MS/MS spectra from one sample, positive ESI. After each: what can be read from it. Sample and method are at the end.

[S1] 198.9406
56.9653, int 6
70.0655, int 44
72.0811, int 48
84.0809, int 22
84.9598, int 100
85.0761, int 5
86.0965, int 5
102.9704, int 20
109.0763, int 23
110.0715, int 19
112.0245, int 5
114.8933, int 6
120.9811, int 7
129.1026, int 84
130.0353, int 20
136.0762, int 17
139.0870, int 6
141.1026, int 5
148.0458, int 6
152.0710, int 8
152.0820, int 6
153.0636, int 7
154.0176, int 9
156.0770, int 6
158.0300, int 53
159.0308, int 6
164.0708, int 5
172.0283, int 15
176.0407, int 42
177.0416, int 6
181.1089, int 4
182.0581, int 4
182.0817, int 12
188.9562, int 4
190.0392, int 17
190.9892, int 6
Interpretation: Unknown. RT 14 s.

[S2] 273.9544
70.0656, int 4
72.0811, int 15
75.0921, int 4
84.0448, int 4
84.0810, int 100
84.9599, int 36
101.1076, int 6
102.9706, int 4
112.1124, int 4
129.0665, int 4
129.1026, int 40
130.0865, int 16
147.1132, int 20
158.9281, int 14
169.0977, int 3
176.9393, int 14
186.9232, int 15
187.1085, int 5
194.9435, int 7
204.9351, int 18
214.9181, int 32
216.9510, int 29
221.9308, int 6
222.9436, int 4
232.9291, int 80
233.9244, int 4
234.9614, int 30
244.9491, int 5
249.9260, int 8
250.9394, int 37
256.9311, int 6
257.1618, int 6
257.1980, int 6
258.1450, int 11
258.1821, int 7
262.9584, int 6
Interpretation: Likely inorganic or metal-containing ion. This scan alone may not settle the call. Confidence 0.78. RT 12 s.

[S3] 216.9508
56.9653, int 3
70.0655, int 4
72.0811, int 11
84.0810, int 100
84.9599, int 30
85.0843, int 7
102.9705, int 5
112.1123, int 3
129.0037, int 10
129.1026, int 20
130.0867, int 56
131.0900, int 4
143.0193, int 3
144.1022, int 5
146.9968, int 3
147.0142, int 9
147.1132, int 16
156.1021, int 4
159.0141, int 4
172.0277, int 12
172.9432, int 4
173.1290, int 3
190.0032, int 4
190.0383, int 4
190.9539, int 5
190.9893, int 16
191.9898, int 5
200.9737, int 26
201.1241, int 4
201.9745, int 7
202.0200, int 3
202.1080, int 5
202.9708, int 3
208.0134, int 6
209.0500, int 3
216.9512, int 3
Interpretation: Not annotated. RT 13 s.

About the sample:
Source: Homo sapiens
Instrument: Q Exactive
Preparation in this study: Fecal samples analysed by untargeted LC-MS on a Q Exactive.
Material: feces
Clinical group: inflammatory bowel disease
Project: IBD Stool Samples Metabolomics
